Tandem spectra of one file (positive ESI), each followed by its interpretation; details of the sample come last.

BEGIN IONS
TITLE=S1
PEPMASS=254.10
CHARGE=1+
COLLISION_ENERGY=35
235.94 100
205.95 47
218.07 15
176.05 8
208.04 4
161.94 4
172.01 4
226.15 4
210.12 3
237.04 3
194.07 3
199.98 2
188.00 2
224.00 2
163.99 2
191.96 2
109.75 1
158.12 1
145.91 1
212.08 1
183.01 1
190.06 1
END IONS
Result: Tentative composition C12H16NO5+. The call may need more than this one scan. Observed at 4303 s.

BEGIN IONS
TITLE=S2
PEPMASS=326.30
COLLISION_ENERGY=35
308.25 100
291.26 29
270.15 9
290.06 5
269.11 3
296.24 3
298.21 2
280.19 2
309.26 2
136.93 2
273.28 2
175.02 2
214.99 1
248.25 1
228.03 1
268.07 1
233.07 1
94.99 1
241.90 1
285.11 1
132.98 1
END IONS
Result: Tentative composition C20H40NO2+. The call may need more than this one scan. Observed at 4467 s.

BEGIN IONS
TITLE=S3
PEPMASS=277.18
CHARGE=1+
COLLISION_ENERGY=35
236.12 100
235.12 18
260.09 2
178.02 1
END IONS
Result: Tentative composition C17H25O3+. The call may need more than this one scan. Observed at 4432 s.

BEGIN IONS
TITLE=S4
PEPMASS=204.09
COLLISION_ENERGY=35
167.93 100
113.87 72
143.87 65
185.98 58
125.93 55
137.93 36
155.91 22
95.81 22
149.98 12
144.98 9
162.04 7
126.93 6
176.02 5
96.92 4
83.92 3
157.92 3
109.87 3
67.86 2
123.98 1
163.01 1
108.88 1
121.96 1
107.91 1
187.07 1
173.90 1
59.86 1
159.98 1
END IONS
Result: Tentative composition C8H14NO5+. The call may need more than this one scan. Observed at 4299 s.

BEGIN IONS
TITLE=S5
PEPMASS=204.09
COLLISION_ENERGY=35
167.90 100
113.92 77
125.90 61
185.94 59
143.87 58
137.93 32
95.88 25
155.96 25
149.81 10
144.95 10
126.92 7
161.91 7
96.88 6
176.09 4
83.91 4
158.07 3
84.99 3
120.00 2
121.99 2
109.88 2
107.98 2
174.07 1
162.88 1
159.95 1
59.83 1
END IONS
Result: Tentative composition C8H14NO5+. The call may need more than this one scan. Observed at 4336 s.

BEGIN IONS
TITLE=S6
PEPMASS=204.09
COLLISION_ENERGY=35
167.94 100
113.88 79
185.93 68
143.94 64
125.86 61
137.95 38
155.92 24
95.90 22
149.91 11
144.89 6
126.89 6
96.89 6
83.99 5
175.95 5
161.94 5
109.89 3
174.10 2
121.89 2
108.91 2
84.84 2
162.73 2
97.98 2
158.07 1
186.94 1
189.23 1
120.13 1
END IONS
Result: Tentative composition C8H14NO5+. The call may need more than this one scan. Observed at 4523 s.

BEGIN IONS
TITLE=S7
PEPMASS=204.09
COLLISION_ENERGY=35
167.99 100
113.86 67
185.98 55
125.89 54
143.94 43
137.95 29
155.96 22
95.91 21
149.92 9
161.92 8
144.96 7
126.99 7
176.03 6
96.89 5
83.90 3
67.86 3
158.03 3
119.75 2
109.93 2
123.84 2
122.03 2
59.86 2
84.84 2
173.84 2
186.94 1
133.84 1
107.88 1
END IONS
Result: Tentative composition C8H14NO5+. The call may need more than this one scan. Observed at 4650 s.

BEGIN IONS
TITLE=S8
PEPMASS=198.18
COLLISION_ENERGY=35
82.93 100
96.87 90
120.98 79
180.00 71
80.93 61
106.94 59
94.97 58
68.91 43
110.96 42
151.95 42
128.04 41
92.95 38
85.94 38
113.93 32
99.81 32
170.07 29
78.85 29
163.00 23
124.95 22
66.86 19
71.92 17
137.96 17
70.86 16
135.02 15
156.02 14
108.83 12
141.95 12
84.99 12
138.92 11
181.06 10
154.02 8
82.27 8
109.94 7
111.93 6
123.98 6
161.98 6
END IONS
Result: Tentative composition C12H24NO+. The call may need more than this one scan. Observed at 4554 s.

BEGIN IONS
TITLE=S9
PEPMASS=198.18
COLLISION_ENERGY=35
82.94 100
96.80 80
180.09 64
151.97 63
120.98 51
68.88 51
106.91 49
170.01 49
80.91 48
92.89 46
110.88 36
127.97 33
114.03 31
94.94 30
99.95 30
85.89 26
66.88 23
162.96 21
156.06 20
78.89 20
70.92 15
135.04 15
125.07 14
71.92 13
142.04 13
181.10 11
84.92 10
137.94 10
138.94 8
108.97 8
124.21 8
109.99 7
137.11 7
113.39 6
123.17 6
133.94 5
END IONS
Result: Tentative composition C12H24NO+. The call may need more than this one scan. Observed at 4307 s.

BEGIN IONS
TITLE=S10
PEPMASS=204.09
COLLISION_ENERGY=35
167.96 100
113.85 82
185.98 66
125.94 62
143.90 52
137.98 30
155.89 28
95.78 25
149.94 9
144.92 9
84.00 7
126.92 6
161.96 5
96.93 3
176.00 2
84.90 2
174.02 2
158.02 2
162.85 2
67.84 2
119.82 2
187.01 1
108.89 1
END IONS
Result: Tentative composition C8H14NO5+. The call may need more than this one scan. Observed at 4550 s.

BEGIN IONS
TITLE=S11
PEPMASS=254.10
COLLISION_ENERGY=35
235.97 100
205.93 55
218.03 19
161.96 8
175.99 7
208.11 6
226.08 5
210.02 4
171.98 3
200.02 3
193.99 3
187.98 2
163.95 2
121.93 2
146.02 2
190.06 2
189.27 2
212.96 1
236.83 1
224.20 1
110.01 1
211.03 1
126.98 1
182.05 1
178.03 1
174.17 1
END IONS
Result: Tentative composition C12H16NO5+. The call may need more than this one scan. Observed at 4324 s.

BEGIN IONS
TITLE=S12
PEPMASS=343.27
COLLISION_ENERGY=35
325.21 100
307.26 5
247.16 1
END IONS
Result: Tentative composition C20H39O2S+. The call may need more than this one scan. Observed at 4437 s.

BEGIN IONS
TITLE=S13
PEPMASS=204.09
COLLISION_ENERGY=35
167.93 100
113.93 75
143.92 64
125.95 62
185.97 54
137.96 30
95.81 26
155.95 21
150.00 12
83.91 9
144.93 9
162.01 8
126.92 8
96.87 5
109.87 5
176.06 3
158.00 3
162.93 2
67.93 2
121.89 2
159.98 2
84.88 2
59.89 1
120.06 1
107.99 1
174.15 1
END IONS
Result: Tentative composition C8H14NO5+. The call may need more than this one scan. Observed at 4488 s.

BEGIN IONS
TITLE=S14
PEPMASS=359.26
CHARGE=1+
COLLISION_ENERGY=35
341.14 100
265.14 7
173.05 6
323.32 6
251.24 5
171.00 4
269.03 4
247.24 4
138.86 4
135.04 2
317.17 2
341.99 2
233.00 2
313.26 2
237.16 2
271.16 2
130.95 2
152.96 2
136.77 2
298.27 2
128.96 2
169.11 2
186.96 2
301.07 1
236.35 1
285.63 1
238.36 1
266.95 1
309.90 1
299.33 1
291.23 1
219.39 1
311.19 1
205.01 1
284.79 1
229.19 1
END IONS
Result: Tentative composition C23H35O3+. The call may need more than this one scan. Observed at 4542 s.

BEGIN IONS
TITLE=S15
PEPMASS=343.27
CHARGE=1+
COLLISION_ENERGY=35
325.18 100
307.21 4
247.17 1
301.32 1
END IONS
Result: Tentative composition C20H39O2S+. The call may need more than this one scan. Observed at 4579 s.

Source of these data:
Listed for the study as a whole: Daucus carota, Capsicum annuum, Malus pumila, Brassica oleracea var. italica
Instrument: LTQ-FT (Thermo Fisher Scientific)
Sample metadata: isolate: KDRI2022_SE62_KP012; organism: Allium cepa; tissue: peeled bulb
Title: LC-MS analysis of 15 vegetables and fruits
